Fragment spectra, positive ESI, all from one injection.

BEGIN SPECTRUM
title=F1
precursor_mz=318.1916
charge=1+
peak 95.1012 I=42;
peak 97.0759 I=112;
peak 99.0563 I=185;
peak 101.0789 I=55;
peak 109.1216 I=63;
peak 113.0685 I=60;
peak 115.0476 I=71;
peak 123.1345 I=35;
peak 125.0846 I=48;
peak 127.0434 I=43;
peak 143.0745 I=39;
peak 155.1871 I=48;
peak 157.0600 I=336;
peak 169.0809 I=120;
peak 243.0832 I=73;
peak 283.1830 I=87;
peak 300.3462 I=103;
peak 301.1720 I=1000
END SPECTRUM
Ion formula C15H28NO6+; adduct and structure open. This scan alone may not settle the call. Some main peaks are unassigned, so the spectrum may be mixed. Elutes at 4.1 min.

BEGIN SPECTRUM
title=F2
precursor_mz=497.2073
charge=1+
peak 97.0050 I=179 "CH6O3P+";
peak 101.0598 I=35;
peak 149.0368 I=64 "C5H10O3P+";
peak 167.0473 I=84 "C5H12O4P+";
peak 189.0318 I=203 "C7H10O4P+";
peak 197.0581 I=524 "C6H14O5P+";
peak 241.0633 I=135 "C11H14O4P+";
peak 245.0945 I=1000 "C11H18O4P+";
peak 301.1573 I=361 "C15H26O4P+";
peak 391.1084 I=69;
peak 401.2100 I=566 "C20H34O6P+ (CH5O3P lost)";
peak 409.1192 I=38;
peak 419.2209 I=162;
peak 447.1710 I=130 "C20H33O7P2+ (CH6O2 lost)"
END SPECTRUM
Ion formula probably C21H39O9P2+. Elutes at 4.1 min.

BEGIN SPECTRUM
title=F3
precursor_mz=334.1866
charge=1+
peak 97.0647 I=1000 "C6H9O+";
peak 99.0438 I=570 "C5H7O2+";
peak 100.8887 I=156;
peak 101.0597 I=646 "C5H9O2+";
peak 102.1263 I=135;
peak 109.0652 I=297 "C7H9O+";
peak 109.1034 I=140;
peak 113.0599 I=607 "C6H9O2+";
peak 115.0757 I=562 "C6H11O2+";
peak 123.0804 I=173 "C8H11O+";
peak 124.1029 I=176;
peak 131.0704 I=367 "C6H11O3+";
peak 132.9823 I=140;
peak 149.0599 I=181 "C9H9O2+";
peak 157.0860 I=178 "C8H13O3+";
peak 169.0866 I=644 "C9H13O3+";
peak 215.1276 I=421 "C11H19O4+";
peak 271.2461 I=379;
peak 276.8476 I=146;
peak 314.1764 I=136;
peak 316.1979 I=183;
peak 316.9211 I=126
END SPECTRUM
C15H28NO7+; most likely C15H24O7 as [M+NH4]+. No structure assigned. This scan alone may not settle the call. Elutes at 4.0 min.

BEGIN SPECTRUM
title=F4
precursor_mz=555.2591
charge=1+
peak 237.1784 I=31;
peak 253.2263 I=31;
peak 309.2008 I=32;
peak 311.2603 I=39;
peak 425.1798 I=128 "C21H29O9+";
peak 465.3445 I=56;
peak 467.3344 I=39;
peak 495.3241 I=63;
peak 496.5581 I=65;
peak 497.2542 I=1000 "C29H37O7+ (C2H2O2 lost)";
peak 499.1584 I=52;
peak 536.5142 I=31;
peak 537.3906 I=140;
peak 538.3715 I=48;
peak 546.8884 I=126
END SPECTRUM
Ion formula probably C31H39O9+. Elutes at 4.2 min.

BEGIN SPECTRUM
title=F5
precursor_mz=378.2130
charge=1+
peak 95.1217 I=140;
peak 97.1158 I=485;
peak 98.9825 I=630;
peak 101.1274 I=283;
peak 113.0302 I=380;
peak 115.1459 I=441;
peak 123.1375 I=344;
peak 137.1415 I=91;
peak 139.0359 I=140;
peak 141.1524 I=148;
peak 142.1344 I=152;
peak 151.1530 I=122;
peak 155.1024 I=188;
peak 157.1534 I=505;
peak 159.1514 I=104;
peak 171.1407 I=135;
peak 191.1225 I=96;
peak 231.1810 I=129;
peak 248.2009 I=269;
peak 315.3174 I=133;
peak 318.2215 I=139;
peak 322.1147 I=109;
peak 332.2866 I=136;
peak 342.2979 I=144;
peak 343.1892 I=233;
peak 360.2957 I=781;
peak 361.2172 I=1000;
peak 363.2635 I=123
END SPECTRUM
Ion formula probably C17H32NO8+. This scan alone may not settle the call. Some main peaks are unassigned, so the spectrum may be mixed. Elutes at 4.0 min.

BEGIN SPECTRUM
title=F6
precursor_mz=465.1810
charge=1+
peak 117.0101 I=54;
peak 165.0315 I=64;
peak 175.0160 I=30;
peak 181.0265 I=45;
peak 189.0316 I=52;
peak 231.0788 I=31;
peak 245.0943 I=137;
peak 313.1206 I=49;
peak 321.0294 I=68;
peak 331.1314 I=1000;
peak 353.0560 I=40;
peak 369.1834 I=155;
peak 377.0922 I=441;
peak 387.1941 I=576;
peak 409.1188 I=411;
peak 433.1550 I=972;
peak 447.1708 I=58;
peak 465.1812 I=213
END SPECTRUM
Mass differences fit CH4O to 433.1550, C4H8 to 409.1188. Candidate ion formulas, none certain: C20H35O8P2+, score 0.37. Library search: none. Elutes at 4.3 min.

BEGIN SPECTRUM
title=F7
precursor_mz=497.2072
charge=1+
peak 97.0049 I=175 "CH6O3P+";
peak 117.0102 I=31;
peak 149.0366 I=58 "C5H10O3P+";
peak 167.0472 I=84 "C5H12O4P+";
peak 189.0315 I=187 "C7H10O4P+";
peak 197.0579 I=505 "C6H14O5P+";
peak 241.0631 I=136 "C11H14O4P+";
peak 245.0943 I=1000 "C11H18O4P+";
peak 301.1570 I=375 "C15H26O4P+";
peak 391.1081 I=60;
peak 401.2096 I=527 "C20H34O6P+ (CH5O3P lost)";
peak 409.1192 I=40;
peak 419.2205 I=150;
peak 447.1705 I=119 "C20H33O7P2+ (CH6O2 lost)"
END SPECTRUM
Ion formula probably C21H39O9P2+. Elutes at 4.2 min.

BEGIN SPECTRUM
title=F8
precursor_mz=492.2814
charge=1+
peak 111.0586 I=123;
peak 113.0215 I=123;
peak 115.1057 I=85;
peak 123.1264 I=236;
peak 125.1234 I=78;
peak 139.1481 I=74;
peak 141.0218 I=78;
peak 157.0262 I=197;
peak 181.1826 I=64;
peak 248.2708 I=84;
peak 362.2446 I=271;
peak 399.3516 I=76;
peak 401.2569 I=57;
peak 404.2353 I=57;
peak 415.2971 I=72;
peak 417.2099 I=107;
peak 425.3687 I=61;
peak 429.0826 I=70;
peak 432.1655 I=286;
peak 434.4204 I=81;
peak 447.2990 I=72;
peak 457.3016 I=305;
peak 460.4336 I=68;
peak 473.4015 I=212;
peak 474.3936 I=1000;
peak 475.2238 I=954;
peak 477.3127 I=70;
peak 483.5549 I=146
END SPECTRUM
Ion formula probably C23H42NO10+. This scan alone may not settle the call. Elutes at 4.0 min.

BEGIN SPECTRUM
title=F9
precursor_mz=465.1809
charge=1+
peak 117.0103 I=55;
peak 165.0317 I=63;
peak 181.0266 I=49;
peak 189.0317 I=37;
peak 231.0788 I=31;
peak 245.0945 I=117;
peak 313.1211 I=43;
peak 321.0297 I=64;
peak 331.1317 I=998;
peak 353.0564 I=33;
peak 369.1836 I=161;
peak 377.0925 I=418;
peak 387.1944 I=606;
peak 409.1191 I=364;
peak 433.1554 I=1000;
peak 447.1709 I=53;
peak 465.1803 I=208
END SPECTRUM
Mass differences fit CH4O to 433.1554, C4H8 to 409.1191. Candidate ion formulas, none certain: C20H35O8P2+, score 0.47. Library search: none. Elutes at 4.0 min.

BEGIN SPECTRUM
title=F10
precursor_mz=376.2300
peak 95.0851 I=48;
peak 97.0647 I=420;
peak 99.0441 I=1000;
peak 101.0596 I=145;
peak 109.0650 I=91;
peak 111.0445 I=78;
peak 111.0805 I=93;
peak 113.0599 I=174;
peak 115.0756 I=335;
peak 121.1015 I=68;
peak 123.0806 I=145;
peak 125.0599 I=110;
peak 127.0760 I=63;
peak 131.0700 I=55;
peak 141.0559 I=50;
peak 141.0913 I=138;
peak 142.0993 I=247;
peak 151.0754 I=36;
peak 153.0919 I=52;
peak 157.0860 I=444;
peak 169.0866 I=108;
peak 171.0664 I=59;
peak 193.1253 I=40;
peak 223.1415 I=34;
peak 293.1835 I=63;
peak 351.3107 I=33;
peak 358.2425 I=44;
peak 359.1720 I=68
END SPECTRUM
Candidate ion formulas, none certain: C16H35NNaO7+, score 0.76. If right, neutral C16H35NO7, [M+Na]+. If C16H35NNaO7+: assigned ions: 171.0664 C8H11O4+, 169.0866 C9H13O3+, 157.0860 C8H13O3+, 153.0919 C9H13O2+, 141.0913 C8H13O2+, 131.0700 C6H11O3+, 127.0760 C7H11O2+, 125.0599 C7H9O2+, 123.0806 C8H11O+, 121.1015 C9H13+, 115.0756 C6H11O2+, 113.0599 C6H9O2+, 111.0805 C7H11O+, 111.0445 C6H7O2+, 109.0650 C7H9O+, 101.0596 C5H9O2+, 99.0441 C5H7O2+, 97.0647 C6H9O+, 95.0851 C7H11+. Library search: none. Elutes at 3.9 min.

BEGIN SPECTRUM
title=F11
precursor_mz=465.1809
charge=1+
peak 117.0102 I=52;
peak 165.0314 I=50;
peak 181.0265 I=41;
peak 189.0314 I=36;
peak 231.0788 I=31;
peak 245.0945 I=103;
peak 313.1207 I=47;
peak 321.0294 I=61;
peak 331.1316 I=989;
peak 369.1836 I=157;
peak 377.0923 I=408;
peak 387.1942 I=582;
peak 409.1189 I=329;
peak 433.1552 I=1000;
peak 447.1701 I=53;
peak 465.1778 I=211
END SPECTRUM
Mass differences fit CH4O to 433.1552, C4H8 to 409.1189. Candidate ion formulas, none certain: C20H35O8P2+, score 0.38. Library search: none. Elutes at 3.8 min.

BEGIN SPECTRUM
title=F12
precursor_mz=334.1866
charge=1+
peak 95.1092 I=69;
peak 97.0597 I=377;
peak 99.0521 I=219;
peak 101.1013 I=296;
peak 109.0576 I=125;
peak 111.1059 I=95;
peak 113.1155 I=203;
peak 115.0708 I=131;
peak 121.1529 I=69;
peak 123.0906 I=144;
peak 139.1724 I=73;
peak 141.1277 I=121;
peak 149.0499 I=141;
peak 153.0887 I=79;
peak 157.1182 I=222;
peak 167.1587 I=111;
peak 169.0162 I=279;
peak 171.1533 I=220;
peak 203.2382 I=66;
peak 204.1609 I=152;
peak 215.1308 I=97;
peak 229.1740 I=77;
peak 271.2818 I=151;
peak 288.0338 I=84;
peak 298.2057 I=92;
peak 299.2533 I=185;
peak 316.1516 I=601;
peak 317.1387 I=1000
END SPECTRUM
Ion formula C15H28NO7+; adduct and structure open. This scan alone may not settle the call. Elutes at 4.2 min.

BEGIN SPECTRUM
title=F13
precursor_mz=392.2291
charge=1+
peak 95.0487 I=194 "C6H7O+";
peak 95.0859 I=167 "C7H11+";
peak 97.0647 I=1000 "C6H9O+";
peak 99.0441 I=977 "C5H7O2+";
peak 101.0599 I=320 "C5H9O2+";
peak 109.1005 I=172 "C8H13+";
peak 111.0434 I=197 "C6H7O2+";
peak 113.0598 I=642 "C6H9O2+";
peak 115.0757 I=548 "C6H11O2+";
peak 121.1017 I=167 "C9H13+";
peak 123.0806 I=249 "C8H11O+";
peak 125.0607 I=273 "C7H9O2+";
peak 127.0756 I=160 "C7H11O2+";
peak 129.0871 I=99;
peak 131.0708 I=194 "C6H11O3+";
peak 141.0914 I=205 "C8H13O2+";
peak 142.0984 I=143;
peak 157.0862 I=206 "C8H13O3+";
peak 157.1985 I=129;
peak 160.1078 I=125;
peak 165.0905 I=143 "C10H13O2+";
peak 169.1941 I=110;
peak 174.8497 I=119;
peak 177.9043 I=113;
peak 374.2636 I=230
END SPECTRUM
Ion formula probably C18H34NO8+. Elutes at 3.9 min.

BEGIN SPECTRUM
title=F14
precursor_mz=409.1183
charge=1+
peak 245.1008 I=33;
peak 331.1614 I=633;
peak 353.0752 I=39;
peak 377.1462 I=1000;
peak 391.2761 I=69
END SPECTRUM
Reads as metal adduct ion. This scan alone may not settle the call. Elutes at 4.3 min.

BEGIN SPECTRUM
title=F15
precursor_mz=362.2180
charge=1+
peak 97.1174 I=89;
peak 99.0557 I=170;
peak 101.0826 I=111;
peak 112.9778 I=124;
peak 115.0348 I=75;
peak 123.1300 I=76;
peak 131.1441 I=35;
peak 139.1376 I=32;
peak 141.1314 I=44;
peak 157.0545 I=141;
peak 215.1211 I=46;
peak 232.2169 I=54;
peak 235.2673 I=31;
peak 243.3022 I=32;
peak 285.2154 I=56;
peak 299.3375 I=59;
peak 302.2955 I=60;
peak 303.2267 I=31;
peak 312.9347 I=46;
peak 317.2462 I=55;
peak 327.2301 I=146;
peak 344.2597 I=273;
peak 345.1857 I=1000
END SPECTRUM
Ion formula C17H32NO7+; adduct and structure open. This scan alone may not settle the call. Some main peaks are unassigned, so the spectrum may be mixed. Elutes at 3.8 min.

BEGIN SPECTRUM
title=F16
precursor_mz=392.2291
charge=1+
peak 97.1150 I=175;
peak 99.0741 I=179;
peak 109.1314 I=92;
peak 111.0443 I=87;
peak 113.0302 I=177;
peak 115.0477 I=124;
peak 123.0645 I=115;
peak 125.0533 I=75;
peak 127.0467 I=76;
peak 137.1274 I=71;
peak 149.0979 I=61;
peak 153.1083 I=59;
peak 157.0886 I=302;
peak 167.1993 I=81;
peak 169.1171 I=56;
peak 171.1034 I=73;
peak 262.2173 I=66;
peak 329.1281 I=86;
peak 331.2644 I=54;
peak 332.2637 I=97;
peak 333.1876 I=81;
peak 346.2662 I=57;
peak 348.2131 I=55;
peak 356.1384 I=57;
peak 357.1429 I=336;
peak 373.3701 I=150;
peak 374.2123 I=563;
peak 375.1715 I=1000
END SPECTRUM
Ion formula probably C18H34NO8+. This scan alone may not settle the call. Elutes at 3.9 min.

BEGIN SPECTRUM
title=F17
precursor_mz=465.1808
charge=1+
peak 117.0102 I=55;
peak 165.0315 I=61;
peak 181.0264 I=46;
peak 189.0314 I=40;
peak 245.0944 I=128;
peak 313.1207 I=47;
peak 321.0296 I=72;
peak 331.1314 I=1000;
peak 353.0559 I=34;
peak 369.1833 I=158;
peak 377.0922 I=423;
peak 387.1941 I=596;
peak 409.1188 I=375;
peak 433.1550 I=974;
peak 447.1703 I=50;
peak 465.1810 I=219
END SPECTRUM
Mass differences fit CH4O to 433.1550, C4H8 to 409.1188. Candidate ion formulas, none certain: C20H35O8P2+, score 0.54. If right, neutral C20H34O8P2, [M+H]+. If C20H35O8P2+: main product ions: 447.1703 C20H33O7P2+, 433.1550 C19H31O7P2+, 409.1188 C16H27O8P2+, 377.0922 C15H23O7P2+, 369.1833 C19H30O5P+, 321.0296 C11H15O7P2+, 313.1207 C15H22O5P+, 245.0944 C11H18O4P+, 189.0314 C7H10O4P+, 181.0264 C5H10O5P+, 165.0315 C5H10O4P+. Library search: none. Elutes at 4.2 min.

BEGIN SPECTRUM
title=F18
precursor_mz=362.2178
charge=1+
peak 94.9451 I=75;
peak 95.0502 I=88 "C6H7O+";
peak 95.0860 I=107 "C7H11+";
peak 97.0646 I=859 "C6H9O+";
peak 99.0441 I=1000 "C5H7O2+";
peak 101.0599 I=596 "C5H9O2+";
peak 111.0801 I=242 "C7H11O+";
peak 113.0599 I=582 "C6H9O2+";
peak 115.0756 I=419 "C6H11O2+";
peak 115.8731 I=83;
peak 118.1229 I=807;
peak 119.1258 I=251;
peak 123.0805 I=194 "C8H11O+";
peak 131.0708 I=239 "C6H11O3+";
peak 141.0916 I=183 "C8H13O2+";
peak 157.0865 I=341 "C8H13O3+";
peak 162.8416 I=83;
peak 169.0876 I=139;
peak 187.9426 I=82;
peak 244.2264 I=129 "C14H30NO2+";
peak 245.2321 I=210;
peak 249.1173 I=105;
peak 340.9047 I=91;
peak 344.2602 I=105
END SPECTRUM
Ion formula C17H32NO7+; adduct and structure open. This scan alone may not settle the call. Elutes at 4.1 min.

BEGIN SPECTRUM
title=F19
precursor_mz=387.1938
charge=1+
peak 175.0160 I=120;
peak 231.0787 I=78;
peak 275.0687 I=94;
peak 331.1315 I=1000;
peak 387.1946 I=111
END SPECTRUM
Mass differences fit C4H8 to 331.1315. Candidate ion formulas, none certain: C19H32O6P+, score 0.22. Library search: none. Elutes at 4.1 min.

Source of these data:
MS platform: LTQ Velos ETD
Run type: pooled QC
Method: LC-MS/MS lipidomics positive mode
Study: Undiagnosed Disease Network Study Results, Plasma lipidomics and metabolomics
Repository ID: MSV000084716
